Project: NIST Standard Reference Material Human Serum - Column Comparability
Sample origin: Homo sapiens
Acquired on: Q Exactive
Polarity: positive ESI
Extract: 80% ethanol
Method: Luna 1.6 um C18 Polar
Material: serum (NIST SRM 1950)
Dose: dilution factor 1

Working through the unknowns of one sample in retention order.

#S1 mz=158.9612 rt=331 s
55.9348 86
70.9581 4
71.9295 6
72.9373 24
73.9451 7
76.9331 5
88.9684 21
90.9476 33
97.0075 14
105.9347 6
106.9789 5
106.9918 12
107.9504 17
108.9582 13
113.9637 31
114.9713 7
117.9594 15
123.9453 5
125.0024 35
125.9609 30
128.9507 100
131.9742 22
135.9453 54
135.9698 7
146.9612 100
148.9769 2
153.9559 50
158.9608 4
Likely inorganic or metal-containing ion.

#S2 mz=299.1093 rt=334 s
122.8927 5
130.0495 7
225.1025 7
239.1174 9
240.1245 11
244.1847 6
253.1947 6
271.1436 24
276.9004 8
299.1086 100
Composition C12H20NaO7+; not identified further. This ion alone may not settle the call.

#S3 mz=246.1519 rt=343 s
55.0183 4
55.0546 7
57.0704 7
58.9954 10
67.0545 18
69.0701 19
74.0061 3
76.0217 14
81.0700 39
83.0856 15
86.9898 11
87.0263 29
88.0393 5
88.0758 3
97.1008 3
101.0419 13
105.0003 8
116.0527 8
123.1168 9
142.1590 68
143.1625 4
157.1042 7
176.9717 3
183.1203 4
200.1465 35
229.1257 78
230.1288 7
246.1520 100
[M+H]+ of C12H23NO2S, probably 2-octyl-1,3-thiazolidine-4-carboxylic acid, CCCCCCCCC1NC(C(=O)O)CS1. Class: Carboxylic acids and derivatives.
Fragment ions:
- 246.1520 = precursor
- 229.1257 = C12H21O2S+ (loss of NH3)
- 200.1465 = C11H22NS+ (loss of CH2O2)
- 183.1203 = C11H19S+ (loss of CH5NO2)
- 157.1042 = C9H17S+ (loss of C3H7NO2)
- 142.1590 = C9H20N+ (loss of C3H4O2S)
- 123.1168 = C9H15+ (loss of C3H9NO2S)
- 116.0527 = C5H10NS+ (loss of C7H14O2)
- 105.0003 = C3H5O2S+ (loss of C9H19N)
- 101.0419 = C5H9S+ (loss of C7H15NO2)
- 88.0393 = C3H6NO2+ (loss of C9H18S)
- 87.0263 = C4H7S+ (loss of C8H17NO2)
- 86.9898 = C3H3OS+ (loss of C9H21NO)
- 83.0856 = C6H11+ (loss of C6H13NO2S)
- 81.0700 = C6H9+ (loss of C6H15NO2S)
- 76.0217 = C2H6NS+ (loss of C10H18O2)
- 69.0701 = C5H9+ (loss of C7H15NO2S)
- 67.0545 = C5H7+ (loss of C7H17NO2S)
- 58.9954 = C2H3S+ (loss of C10H21NO2)
- 57.0704 = C4H9+ (piece *CCCC)
- 55.0546 = C4H7+ (loss of C8H17NO2S)
- 55.0183 = C3H3O+ (loss of C9H21NOS)
Ranked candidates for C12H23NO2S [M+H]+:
- 2-octyl-1,3-thiazolidine-4-carboxylic acid, CCCCCCCCC1NC(C(=O)O)CS1 (0.70)
- other (0.30)

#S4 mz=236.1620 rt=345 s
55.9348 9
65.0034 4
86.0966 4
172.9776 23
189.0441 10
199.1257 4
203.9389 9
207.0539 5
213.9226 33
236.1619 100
Likely inorganic or metal-containing ion. This scan alone may not settle the call.

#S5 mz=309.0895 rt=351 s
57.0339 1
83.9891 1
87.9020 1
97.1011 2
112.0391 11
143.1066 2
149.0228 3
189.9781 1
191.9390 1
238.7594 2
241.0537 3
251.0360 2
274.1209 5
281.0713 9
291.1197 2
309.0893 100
Composition C17H14ClN4+; not identified further.

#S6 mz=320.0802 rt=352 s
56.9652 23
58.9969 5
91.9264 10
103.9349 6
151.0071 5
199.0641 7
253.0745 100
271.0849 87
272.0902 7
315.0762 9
Likely metal adduct ion.

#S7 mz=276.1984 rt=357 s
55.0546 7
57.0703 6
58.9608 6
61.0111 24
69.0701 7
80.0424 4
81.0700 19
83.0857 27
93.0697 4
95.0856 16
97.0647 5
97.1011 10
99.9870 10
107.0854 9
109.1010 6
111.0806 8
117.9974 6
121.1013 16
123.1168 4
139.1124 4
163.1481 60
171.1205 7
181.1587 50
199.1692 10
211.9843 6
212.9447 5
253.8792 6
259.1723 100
Losses from the precursor: NH3 to 259.1723. Candidate ion formulas, none certain: C14H30NO2S+, score 0.85. The first would be C14H29NO2S as [M+H]+. Under C14H30NO2S+: fragment formulas: 259.1723 C14H27O2S+, 199.1692 C12H23O2+, 181.1587 C12H21O+, 171.1205 C10H19S+, 163.1481 C12H19+, 123.1168 C9H15+, 121.1013 C9H13+, 111.0806 C7H11O+, 109.1010 C8H13+, 107.0854 C8H11+, 97.1011 C7H13+, 97.0647 C6H9O+, 95.0856 C7H11+, 93.0697 C7H9+, 83.0857 C6H11+, 81.0700 C6H9+, 69.0701 C5H9+, 61.0111 C2H5S+, 57.0703 C4H9+, 55.0546 C4H7+.

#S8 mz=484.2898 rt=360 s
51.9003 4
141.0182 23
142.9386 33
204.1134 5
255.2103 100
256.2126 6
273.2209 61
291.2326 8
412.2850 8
Tentatively Androsterone glucuronide, CC12CCC3C(CCC4CC(OC5OC(C(=O)O)C(O)C(O)C5O)CCC43C)C1CCC2=O or a related isomer (C25H38O8, [M+NH4]+).
Fragment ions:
- 291.2326 = C19H31O2+ (loss of C6H11NO6)
- 273.2209 = C19H29O+
- 255.2103 = C19H27+
- 141.0182 = C6H5O4+
Ranked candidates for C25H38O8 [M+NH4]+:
- Androsterone glucuronide, CC12CCC3C(CCC4CC(OC5OC(C(=O)O)C(O)C(O)C5O)CCC43C)C1CCC2=O (0.67)
- 5alpha-dihydrotestosterone 17-O-(beta-glucuronate), CC12CCC(=O)CC1CCC1C2CCC2(C)C(OC3OC(C(=O)O)C(O)C(O)C3O)CCC12 (0.20)
- other (0.13)
